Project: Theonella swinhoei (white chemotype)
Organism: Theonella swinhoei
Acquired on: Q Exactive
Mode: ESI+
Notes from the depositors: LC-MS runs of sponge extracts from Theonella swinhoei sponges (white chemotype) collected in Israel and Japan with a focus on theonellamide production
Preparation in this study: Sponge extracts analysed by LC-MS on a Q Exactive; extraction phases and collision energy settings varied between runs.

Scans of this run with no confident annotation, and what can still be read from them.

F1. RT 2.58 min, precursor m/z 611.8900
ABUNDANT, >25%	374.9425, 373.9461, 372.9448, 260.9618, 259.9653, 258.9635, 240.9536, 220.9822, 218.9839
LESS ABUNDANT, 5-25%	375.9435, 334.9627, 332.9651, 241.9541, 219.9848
Likely inorganic or metal-containing ion.

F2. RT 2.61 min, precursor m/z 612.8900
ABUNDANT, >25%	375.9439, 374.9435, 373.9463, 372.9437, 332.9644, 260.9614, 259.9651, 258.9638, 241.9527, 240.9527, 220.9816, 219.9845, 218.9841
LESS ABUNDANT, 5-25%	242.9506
Likely inorganic or metal-containing ion.

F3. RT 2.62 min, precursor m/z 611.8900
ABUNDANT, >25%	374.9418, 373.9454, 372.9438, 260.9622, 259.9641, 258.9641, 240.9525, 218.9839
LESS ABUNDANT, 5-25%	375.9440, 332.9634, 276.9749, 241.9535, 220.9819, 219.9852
Likely inorganic or metal-containing ion.

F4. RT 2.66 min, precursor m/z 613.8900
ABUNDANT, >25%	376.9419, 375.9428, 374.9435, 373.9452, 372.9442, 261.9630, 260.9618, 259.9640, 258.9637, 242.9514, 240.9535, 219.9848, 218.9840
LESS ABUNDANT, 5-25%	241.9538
Likely inorganic or metal-containing ion.

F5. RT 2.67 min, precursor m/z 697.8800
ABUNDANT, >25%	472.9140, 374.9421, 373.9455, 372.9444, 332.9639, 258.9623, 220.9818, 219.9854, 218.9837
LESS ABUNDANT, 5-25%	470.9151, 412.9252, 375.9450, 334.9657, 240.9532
Likely inorganic or metal-containing ion.

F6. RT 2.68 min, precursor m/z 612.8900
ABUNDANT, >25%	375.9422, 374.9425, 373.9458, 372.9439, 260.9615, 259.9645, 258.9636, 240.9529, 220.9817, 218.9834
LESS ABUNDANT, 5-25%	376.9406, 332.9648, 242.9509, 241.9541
Likely inorganic or metal-containing ion.

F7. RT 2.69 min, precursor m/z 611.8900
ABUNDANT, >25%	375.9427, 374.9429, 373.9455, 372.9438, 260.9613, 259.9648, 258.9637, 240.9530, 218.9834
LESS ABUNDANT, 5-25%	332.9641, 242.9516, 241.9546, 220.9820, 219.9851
Likely inorganic or metal-containing ion.

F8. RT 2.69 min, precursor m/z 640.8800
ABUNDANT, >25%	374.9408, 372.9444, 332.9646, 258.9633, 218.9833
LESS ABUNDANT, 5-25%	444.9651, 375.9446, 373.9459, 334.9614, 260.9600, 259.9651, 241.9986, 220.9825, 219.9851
Likely inorganic or metal-containing ion.

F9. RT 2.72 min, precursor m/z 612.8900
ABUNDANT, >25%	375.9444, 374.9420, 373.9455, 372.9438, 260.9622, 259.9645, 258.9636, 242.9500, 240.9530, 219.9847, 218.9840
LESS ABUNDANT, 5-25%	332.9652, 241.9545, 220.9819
Likely inorganic or metal-containing ion.

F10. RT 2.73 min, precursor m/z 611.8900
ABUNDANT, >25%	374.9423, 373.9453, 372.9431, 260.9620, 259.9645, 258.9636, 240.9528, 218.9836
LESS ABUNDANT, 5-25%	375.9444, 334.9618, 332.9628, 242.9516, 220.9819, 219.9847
Likely inorganic or metal-containing ion.

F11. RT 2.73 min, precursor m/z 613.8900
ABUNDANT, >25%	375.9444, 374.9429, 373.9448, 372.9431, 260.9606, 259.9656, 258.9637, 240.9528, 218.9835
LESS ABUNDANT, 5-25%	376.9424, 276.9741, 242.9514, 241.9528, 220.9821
Likely inorganic or metal-containing ion.

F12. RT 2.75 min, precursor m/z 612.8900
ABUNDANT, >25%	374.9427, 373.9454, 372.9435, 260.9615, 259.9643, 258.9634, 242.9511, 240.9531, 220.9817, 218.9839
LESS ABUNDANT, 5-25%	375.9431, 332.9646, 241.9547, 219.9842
Likely inorganic or metal-containing ion.

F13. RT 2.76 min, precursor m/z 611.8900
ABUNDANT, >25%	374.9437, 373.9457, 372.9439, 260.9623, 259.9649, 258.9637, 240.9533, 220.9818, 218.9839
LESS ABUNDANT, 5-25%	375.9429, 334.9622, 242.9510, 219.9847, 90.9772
Likely inorganic or metal-containing ion.

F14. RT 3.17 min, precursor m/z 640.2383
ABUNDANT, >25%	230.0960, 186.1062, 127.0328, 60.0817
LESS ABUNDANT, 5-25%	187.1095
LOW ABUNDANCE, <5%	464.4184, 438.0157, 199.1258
Small ions: 60.0817 C3H10N+. Formula: undetermined. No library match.

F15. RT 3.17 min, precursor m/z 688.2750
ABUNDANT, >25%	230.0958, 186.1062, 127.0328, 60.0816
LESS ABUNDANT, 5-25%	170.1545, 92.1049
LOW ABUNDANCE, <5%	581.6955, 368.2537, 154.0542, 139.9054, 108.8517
Small ions: 170.1545 C10H20NO+, 60.0816 C3H10N+. Formula: undetermined. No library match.
